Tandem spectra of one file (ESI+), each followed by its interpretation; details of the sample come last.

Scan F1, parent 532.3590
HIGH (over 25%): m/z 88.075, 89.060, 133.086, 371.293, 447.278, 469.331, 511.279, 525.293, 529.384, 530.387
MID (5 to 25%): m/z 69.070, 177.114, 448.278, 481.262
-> By mass alone: 89.060 C4H9O2+, 69.070 C5H9+. Commonly read as 89.060 (polyethylene glycol unit), though other structures fit. tR 2193 s.

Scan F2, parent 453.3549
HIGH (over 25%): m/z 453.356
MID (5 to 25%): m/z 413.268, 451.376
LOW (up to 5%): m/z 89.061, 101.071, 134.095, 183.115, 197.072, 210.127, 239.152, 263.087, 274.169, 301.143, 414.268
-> By mass alone: 101.071 C4H9N2O+. tR 2195 s.

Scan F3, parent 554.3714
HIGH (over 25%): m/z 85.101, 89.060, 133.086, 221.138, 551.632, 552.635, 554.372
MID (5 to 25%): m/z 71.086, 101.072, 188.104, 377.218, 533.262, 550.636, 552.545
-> By mass alone: 133.086 C6H13O3+, 101.072 C4H9N2O+, 89.060 C4H9O2+, 85.101 C6H13+, 71.086 C5H11+. Commonly read as 133.086 (polyethylene glycol unit), 89.060 (polyethylene glycol unit), though other structures fit. tR 2195 s.

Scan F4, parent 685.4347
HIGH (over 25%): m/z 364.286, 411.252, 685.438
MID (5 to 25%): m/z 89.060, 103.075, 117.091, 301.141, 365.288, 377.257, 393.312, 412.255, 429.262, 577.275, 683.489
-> Tentative composition C42H63NaO4P+. This ion alone may not settle the call. tR 2197 s.

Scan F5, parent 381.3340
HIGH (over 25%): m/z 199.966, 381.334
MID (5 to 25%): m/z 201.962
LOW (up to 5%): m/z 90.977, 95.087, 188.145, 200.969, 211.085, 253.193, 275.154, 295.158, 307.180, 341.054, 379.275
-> Unassigned. tR 2198 s.

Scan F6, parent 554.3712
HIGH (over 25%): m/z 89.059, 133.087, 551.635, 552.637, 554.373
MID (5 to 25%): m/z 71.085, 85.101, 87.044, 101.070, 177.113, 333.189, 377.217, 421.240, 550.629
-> By mass alone: 133.087 C6H13O3+, 89.059 C4H9O2+, 87.044 C4H7O2+, 85.101 C6H13+, 71.085 C5H11+. Commonly read as 133.087 (polyethylene glycol unit), 89.059 (polyethylene glycol unit), though other structures fit. tR 2198 s.

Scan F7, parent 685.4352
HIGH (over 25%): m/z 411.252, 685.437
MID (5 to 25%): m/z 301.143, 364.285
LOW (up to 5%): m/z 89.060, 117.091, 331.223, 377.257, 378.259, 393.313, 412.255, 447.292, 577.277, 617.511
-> Tentative composition C42H63NaO4P+. This ion alone may not settle the call. tR 2199 s.

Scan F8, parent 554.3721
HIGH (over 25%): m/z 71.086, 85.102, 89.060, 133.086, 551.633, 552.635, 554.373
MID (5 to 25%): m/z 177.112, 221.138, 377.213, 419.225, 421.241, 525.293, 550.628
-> By mass alone: 133.086 C6H13O3+, 89.060 C4H9O2+, 71.086 C5H11+. Commonly read as 133.086 (polyethylene glycol unit), 89.060 (polyethylene glycol unit), though other structures fit. tR 2200 s.

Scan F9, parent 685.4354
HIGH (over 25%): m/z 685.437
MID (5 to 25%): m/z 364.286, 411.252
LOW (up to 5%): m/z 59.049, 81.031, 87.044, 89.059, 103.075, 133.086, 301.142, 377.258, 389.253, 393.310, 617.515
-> Tentative composition C42H63NaO4P+. This ion alone may not settle the call. tR 2201 s.

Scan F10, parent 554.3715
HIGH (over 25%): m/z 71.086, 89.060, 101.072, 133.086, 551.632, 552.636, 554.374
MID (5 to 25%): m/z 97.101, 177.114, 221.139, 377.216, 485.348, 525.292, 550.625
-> By mass alone: 101.072 C4H9N2O+, 89.060 C4H9O2+, 71.086 C5H11+. Commonly read as 89.060 (polyethylene glycol unit), though other structures fit. tR 2201 s.

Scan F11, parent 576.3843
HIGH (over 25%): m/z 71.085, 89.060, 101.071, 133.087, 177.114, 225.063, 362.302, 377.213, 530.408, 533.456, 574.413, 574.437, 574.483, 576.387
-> By mass alone: 133.087 C6H13O3+, 101.071 C4H9N2O+, 89.060 C4H9O2+, 71.085 C5H11+. Commonly read as 133.087 (polyethylene glycol unit), 89.060 (polyethylene glycol unit), though other structures fit. tR 2201 s.

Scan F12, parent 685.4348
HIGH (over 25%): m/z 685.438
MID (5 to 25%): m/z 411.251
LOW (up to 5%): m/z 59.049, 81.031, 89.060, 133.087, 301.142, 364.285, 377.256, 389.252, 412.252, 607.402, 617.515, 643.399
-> Tentative composition C42H63NaO4P+. This ion alone may not settle the call. tR 2202 s.

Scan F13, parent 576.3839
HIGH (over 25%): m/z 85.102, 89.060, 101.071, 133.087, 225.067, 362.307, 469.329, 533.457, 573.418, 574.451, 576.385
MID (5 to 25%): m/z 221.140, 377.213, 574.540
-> By mass alone: 133.087 C6H13O3+, 101.071 C4H9N2O+, 89.060 C4H9O2+, 85.102 C6H13+. Commonly read as 133.087 (polyethylene glycol unit), 89.060 (polyethylene glycol unit), though other structures fit. tR 2202 s.

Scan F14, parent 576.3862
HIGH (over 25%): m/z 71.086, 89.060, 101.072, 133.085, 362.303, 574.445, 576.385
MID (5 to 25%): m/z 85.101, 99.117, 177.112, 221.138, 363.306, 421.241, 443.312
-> By mass alone: 101.072 C4H9N2O+, 99.117 C7H15+, 89.060 C4H9O2+, 85.101 C6H13+, 71.086 C5H11+. Commonly read as 89.060 (polyethylene glycol unit), though other structures fit. tR 2206 s.

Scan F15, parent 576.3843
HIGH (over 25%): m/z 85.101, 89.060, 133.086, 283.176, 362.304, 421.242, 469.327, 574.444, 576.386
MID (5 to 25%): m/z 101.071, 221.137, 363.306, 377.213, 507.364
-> By mass alone: 101.071 C4H9N2O+, 89.060 C4H9O2+, 85.101 C6H13+. Commonly read as 89.060 (polyethylene glycol unit), though other structures fit. Formula candidates: C28H54N3O9+ 0.23. tR 2207 s.

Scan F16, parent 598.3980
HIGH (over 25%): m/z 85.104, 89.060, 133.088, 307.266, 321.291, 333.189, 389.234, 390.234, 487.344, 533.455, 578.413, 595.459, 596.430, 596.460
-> By mass alone: 89.060 C4H9O2+. Commonly read as 89.060 (polyethylene glycol unit), though other structures fit. tR 2207 s.

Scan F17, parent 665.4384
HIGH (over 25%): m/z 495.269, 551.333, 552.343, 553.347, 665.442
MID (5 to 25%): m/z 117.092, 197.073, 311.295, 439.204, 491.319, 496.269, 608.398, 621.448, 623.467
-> By mass alone: 117.092 C6H13O2+. tR 2210 s.

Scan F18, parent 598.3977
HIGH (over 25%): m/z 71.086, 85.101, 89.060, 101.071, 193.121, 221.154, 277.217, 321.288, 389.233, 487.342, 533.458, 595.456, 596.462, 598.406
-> By mass alone: 101.071 C4H9N2O+, 89.060 C4H9O2+, 85.101 C6H13+, 71.086 C5H11+. Commonly read as 89.060 (polyethylene glycol unit), though other structures fit. tR 2211 s.

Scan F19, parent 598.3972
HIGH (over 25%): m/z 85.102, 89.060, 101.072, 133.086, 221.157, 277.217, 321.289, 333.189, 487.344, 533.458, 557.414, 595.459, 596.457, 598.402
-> By mass alone: 133.086 C6H13O3+, 89.060 C4H9O2+, 85.102 C6H13+. Commonly read as 133.086 (polyethylene glycol unit), 89.060 (polyethylene glycol unit), though other structures fit. tR 2212 s.

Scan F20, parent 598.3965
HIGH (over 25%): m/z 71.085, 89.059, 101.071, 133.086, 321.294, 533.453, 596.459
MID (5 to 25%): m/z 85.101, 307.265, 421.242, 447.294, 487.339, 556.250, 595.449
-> By mass alone: 133.086 C6H13O3+, 101.071 C4H9N2O+, 89.059 C4H9O2+, 71.085 C5H11+. Commonly read as 133.086 (polyethylene glycol unit), 89.059 (polyethylene glycol unit), though other structures fit. tR 2214 s.

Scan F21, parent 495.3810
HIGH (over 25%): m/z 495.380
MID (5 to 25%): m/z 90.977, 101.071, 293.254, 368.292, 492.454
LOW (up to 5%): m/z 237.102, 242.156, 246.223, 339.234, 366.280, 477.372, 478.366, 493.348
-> Neutral losses: H2O to 477.372. By mass alone: 101.071 C4H9N2O+. tR 2215 s.

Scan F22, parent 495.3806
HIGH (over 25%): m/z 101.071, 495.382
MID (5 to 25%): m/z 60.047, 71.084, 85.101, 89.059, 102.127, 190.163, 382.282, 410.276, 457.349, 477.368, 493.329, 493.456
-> By mass alone: 101.071 C4H9N2O+, 85.101 C6H13+. tR 2217 s.

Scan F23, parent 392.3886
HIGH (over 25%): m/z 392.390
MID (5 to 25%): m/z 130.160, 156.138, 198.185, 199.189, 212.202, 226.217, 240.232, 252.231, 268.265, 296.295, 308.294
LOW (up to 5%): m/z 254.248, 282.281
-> Tentatively N-octyloctadeca-9,12-dienamide, CCCCCC=CCC=CCCCCCCCC(=O)NCCCCCCCC or a related isomer (C26H49NO, [M+H]+). tR 2218 s.
Peak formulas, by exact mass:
- 130.160 = C8H20N+
- 156.138 = C9H18NO+
- 198.185 = C12H24NO+
- 212.202 = C13H26NO+
- 226.217 = C14H28NO+
- 254.248 = C16H32NO+
- 268.265 = C17H34NO+
- 282.281 = C18H36NO+
- 296.295 = C19H38NO+ (loss of C7H12)
- 392.390 = precursor
Chance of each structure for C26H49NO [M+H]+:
- N-octyloctadeca-9,12-dienamide, CCCCCC=CCC=CCCCCCCCC(=O)NCCCCCCCC 0.22
- N,N-dibutyloctadeca-9,12-dienamide, CCCCCC=CCC=CCCCCCCCC(=O)N(CCCC)CCCC 0.20
- none of these 0.58

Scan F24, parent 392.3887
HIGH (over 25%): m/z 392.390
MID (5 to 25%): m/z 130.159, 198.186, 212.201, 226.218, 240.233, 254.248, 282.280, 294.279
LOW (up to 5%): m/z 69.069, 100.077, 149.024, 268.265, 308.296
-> Tentatively N-octyloctadeca-9,12-dienamide, CCCCCC=CCC=CCCCCCCCC(=O)NCCCCCCCC or a related isomer (C26H49NO, [M+H]+). Class: Fatty Acyls. tR 2219 s.
Peak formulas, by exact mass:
- 69.069 = C5H9+
- 130.159 = C8H20N+
- 198.186 = C12H24NO+
- 212.201 = C13H26NO+
- 226.218 = C14H28NO+
- 240.233 = C15H30NO+
- 254.248 = C16H32NO+
- 268.265 = C17H34NO+
- 282.280 = C18H36NO+
- 294.279 = C19H36NO+ (loss of C7H14)
- 308.296 = C20H38NO+ (loss of C6H12)
- 392.390 = precursor
Chance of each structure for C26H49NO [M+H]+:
- N-octyloctadeca-9,12-dienamide, CCCCCC=CCC=CCCCCCCCC(=O)NCCCCCCCC 0.22
- N,N-dibutyloctadeca-9,12-dienamide, CCCCCC=CCC=CCCCCCCCC(=O)N(CCCC)CCCC 0.20
- none of these 0.58

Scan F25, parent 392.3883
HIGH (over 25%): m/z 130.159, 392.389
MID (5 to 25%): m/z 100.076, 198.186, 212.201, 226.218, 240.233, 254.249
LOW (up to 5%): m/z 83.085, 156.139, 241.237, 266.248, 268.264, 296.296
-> Tentatively N-octyloctadeca-9,12-dienamide, CCCCCC=CCC=CCCCCCCCC(=O)NCCCCCCCC or a related isomer (C26H49NO, [M+H]+). Class: Fatty Acyls. tR 2221 s.
Peak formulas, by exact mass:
- 83.085 = C6H11+
- 100.076 = C5H10NO+
- 130.159 = C8H20N+
- 156.139 = C9H18NO+
- 198.186 = C12H24NO+
- 212.201 = C13H26NO+
- 226.218 = C14H28NO+
- 240.233 = C15H30NO+
- 254.249 = C16H32NO+
- 266.248 = C17H32NO+
- 268.264 = C17H34NO+
- 296.296 = C19H38NO+ (loss of C7H12)
- 392.389 = precursor
Chance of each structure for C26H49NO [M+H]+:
- N-octyloctadeca-9,12-dienamide, CCCCCC=CCC=CCCCCCCCC(=O)NCCCCCCCC 0.22
- N,N-dibutyloctadeca-9,12-dienamide, CCCCCC=CCC=CCCCCCCCC(=O)N(CCCC)CCCC 0.20
- none of these 0.58

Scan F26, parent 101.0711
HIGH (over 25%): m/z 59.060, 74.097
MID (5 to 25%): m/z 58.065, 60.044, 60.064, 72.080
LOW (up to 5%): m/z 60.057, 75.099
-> Ion C4H9N2O+, likely [M+H]+ of C4H8N2O; structure open. A better scan would help confirm this. tR 2229 s.
Peak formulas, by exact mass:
- 58.065 = C3H8N+ (loss of HNCO)
- 59.060 = C2H7N2+ (loss of C2H2O)
- 60.044 = C2H6NO+ (loss of C2H3N)

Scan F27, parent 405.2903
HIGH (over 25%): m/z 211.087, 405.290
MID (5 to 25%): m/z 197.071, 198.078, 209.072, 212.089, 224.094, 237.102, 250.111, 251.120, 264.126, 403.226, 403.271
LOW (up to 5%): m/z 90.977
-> Formula candidates: C27H37N2O+ 0.45. tR 2232 s.

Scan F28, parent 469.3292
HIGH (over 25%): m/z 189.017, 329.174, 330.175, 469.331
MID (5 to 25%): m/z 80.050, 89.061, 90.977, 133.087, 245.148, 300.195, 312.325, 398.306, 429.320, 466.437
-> Tentatively Didecyl phthalate, CCCCCCCCCCOC(=O)c1ccccc1C(=O)OCCCCCCCCCC or a related isomer (C28H46O4, [M+Na]+). Class: Benzene and substituted derivatives. tR 2235 s.
Peak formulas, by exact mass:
- 189.017 = C8H6NaO4+
- 329.174 = C18H26NaO4+
- 469.331 = precursor
Chance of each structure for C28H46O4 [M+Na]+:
- Didecyl phthalate, CCCCCCCCCCOC(=O)c1ccccc1C(=O)OCCCCCCCCCC 0.13
- bis(5-methyl-2-propan-2-ylhexyl) benzene-1,2-dicarboxylate, CC(C)CCC(COC(=O)c1ccccc1C(=O)OCC(CCC(C)C)C(C)C)C(C)C 0.04
- bis(2-propylheptyl) benzene-1,2-dicarboxylate, CCCCCC(CCC)COC(=O)c1ccccc1C(=O)OCC(CCC)CCCCC 0.03
- none of these 0.80

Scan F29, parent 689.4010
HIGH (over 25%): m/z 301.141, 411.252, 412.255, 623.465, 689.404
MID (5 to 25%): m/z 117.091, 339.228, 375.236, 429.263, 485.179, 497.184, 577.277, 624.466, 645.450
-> Tentative composition C40H58NaO8+. tR 2235 s.
Peak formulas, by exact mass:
- 117.091 = C6H13O2+
- 301.141 = C16H22NaO4+
- 375.236 = C17H36NaO7+
- 411.252 = C24H36NaO4+
- 429.263 = C24H38NaO5+
- 577.277 = C32H42NaO8+
- 689.404 = precursor

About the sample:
Sample origin: Pseudomonas aurantiaca
Acquired on: maXis
Preparation in this study: Cultures grown in DMBgly, KsB, MM9 or R4 media; extracts analysed by LC-MS/MS on a maXis qTOF.
Medium: KsB
Strain: PB-St2
Project: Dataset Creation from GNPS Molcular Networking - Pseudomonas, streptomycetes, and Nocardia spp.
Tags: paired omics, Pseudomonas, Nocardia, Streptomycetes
